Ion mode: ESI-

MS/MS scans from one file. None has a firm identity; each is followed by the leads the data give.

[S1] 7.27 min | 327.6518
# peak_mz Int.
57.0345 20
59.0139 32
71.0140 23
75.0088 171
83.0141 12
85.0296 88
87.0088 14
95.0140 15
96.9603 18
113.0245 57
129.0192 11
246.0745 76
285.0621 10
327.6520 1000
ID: No confident match or formula.

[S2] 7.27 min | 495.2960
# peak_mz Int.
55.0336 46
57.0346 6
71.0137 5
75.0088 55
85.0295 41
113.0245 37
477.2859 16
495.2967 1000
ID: Main product ions: 477.2859 C27H41O7-, 113.0245 C5H5O3-, 85.0295 C4H5O2-, 75.0088 C2H3O3-, 71.0137 C3H3O2-, 57.0346 C3H5O-. [M-H]- of C27H44O8; a weak lead is Pregnanediol glucuronide, CC(O)C1CCC2C3CCC4CC(OC5OC(C(=O)O)C(O)C(O)C5O)CCC4(C)C3CCC12C or something close to it. Class: Steroids and steroid derivatives. Estimated probability 0.59.
Candidates for C27H44O8 [M-H]-, with the chance of each: Pregnanediol glucuronide, CC(O)C1CCC2C3CCC4CC(OC5OC(C(=O)O)C(O)C(O)C5O)CCC4(C)C3CCC12C: 0.59; CCC1CCC2C3CCC4CC(O)(OC5OC(C(=O)O)C(O)C(O)C5O)CCC4(C)C3CCC12C: 0.06; CC1CC2CC(OC3OC(C(=O)O)C(O)C(O)C3O)CCC2(C)C2CCC3(C)C(CCC3(C)O)C12: 0.06; CC(O)C1CCC2C3CCC4CC(OC5C(O)OC(C(=O)O)C(O)C5O)CCC4(C)C3CCC12C: 0.03; none of these: 0.26

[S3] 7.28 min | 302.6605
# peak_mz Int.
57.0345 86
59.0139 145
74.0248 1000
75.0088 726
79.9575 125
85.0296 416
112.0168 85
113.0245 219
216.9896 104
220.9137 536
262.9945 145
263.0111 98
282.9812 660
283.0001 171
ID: Unassigned.

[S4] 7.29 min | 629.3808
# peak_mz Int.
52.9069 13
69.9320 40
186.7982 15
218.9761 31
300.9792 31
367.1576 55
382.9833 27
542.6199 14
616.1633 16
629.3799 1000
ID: Ion formula probably C33H55O11-. The selected precursor is its M+2 isotope peak.

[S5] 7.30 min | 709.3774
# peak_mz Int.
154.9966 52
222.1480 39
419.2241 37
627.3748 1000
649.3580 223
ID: Formula candidates: C41H57O8S- (score 0.60, explains 100%). If right, neutral C41H58O8S, [M-H]-. If C41H57O8S-: fragment formulas: 649.3580 C39H53O6S-, 627.3748 C37H55O6S-. Precursor loses C2H4O2 to 649.3580.

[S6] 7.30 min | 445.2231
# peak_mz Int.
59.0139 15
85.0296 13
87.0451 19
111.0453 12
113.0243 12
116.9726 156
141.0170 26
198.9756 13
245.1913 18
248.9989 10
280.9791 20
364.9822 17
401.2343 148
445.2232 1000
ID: Ion formula probably C25H33O7-.

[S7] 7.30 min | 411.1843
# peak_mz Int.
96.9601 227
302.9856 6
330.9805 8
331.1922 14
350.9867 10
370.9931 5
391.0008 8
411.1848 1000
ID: Ion formula probably C21H31O6S-. Estimated probability 0.68.
Candidates for C21H32O6S [M-H]-, with the chance of each: 17-Hydroxypregnenolone sulfate, CC(=O)C1(O)CCC2C3CC=C4CC(OS(=O)(=O)O)CCC4(C)C3CCC21C: 0.26; CC(=O)C1CCC2C3CC(O)C4CC(OS(=O)(=O)O)CCC4(C)C3=CCC12C: 0.06; CC(=O)C1CCC2C3CC(=O)C4CC(OS(=O)(=O)O)CCC4(C)C3CCC12C: 0.05; CC12CCC(OS(=O)(=O)O)CC1=CCC1C2CCC2(C)C(C(=O)CO)CCC12: 0.04; CC(=O)C1CCC2C3CC=C4C(O)C(OS(=O)(=O)O)CCC4(C)C3CCC12C: 0.03; none of these: 0.56

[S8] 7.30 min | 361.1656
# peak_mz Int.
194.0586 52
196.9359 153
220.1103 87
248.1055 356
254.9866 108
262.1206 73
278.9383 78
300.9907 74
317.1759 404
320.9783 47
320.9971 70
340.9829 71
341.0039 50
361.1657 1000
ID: Likely formula C20H26O6 ([M-H]-, ion C20H25O6-). Estimated probability 0.81.

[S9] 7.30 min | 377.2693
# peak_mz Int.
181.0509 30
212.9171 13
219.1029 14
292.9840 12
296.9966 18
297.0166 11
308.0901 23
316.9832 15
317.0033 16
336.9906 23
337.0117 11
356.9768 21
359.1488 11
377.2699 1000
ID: Likely formula C23H38O4 ([M-H]-, ion C23H37O4-).

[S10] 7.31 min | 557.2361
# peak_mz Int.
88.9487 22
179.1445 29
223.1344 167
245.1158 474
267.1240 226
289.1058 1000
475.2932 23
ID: Unassigned.

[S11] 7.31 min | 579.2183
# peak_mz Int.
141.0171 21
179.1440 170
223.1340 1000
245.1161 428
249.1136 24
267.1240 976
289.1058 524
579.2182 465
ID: Possibly a dimer of the ion at 289.1058.

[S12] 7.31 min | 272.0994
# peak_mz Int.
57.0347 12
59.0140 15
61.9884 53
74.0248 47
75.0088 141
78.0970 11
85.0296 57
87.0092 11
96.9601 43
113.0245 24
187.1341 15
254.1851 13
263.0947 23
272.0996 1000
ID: Formula candidates: C9H22NO4S2- (score 0.21, explains 69%).

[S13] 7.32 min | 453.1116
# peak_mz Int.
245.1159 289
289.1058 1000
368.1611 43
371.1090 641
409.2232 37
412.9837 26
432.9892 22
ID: Formula candidates: C15H25N4O8S2- (score 0.15, explains 75%).

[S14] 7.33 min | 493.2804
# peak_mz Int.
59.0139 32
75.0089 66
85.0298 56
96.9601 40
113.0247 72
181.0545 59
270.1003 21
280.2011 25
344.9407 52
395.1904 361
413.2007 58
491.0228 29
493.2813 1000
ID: Unassigned.

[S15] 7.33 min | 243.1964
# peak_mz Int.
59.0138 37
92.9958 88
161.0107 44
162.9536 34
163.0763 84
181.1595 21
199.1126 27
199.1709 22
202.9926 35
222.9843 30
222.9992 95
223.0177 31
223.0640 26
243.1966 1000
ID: Main product ions: 199.1709 C12H23O2-, 181.1595 C12H21O-, 59.0138 C2H3O2-. Likely formula C14H28O3 ([M-H]-, ion C14H27O3-).

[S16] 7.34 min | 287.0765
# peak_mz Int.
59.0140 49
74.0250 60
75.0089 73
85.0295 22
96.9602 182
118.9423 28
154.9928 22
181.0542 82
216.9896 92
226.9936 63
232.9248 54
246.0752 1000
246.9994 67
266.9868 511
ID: Unknown.

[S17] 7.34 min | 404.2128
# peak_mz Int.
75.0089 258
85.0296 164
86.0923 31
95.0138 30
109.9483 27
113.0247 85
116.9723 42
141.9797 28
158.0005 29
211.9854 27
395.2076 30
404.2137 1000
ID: No confident match or formula.

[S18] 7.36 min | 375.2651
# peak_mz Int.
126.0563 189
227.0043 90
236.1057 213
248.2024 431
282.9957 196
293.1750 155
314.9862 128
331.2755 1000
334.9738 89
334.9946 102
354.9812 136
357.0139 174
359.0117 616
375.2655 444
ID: Fragment formulas: 331.2755 C21H35N2O-, 248.2024 C16H26NO-, 126.0563 C6H8NO2-. The ion is C22H35N2O3-.

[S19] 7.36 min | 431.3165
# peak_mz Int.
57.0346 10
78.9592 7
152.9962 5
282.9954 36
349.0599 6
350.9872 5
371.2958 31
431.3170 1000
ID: Ion formula probably C27H43O4-.

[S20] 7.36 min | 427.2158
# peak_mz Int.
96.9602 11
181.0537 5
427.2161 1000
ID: Assigned ions: 181.0537 C6H13O4S-, 96.9602 HO4S-. Likely formula C22H36O6S ([M-H]-, ion C22H35O6S-). Estimated probability 0.83.

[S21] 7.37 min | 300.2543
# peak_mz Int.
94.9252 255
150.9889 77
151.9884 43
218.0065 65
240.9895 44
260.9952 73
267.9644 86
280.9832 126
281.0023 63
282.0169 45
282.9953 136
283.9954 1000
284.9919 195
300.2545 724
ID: Ion formula probably C17H34NO3-.

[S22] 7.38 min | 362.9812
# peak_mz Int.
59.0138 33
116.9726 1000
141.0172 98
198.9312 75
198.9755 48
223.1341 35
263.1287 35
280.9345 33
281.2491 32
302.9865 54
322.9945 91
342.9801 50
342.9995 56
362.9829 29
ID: Reads as salt cluster ion (C8H12O8ClNa4-). Estimated probability 0.97.

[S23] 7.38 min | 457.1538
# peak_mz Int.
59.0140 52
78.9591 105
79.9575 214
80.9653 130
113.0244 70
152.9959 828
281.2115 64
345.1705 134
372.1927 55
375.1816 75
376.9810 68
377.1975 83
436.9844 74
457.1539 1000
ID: Precursor loses SO3 to 377.1975.

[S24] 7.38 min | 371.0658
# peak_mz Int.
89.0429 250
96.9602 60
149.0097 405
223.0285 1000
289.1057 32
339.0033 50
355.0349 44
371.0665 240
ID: Formula candidates: C13H15N4O7S- (score 0.18, explains 80%).

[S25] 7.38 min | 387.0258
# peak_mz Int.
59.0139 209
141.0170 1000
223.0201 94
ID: Reads as salt cluster ion (C10H15O10Na4-). Estimated probability 0.86.

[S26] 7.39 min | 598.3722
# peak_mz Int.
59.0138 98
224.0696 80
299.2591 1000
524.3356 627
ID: Ion formula probably C28H57NO10P-. Estimated probability 0.87.

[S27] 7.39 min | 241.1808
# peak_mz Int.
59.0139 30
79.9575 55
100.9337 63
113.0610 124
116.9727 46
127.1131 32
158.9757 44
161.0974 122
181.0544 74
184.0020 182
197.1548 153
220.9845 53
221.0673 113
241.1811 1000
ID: Likely formula C14H26O3 ([M-H]-, ion C14H25O3-).

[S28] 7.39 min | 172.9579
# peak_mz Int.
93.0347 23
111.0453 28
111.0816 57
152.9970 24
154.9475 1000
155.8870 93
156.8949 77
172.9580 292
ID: Likely inorganic or metal-containing ion. Estimated probability 0.80.

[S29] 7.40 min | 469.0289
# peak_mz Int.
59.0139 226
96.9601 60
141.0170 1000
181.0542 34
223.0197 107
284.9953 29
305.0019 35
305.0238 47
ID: Reads as salt cluster ion (C12H18O12Na5-). Estimated probability 0.92.
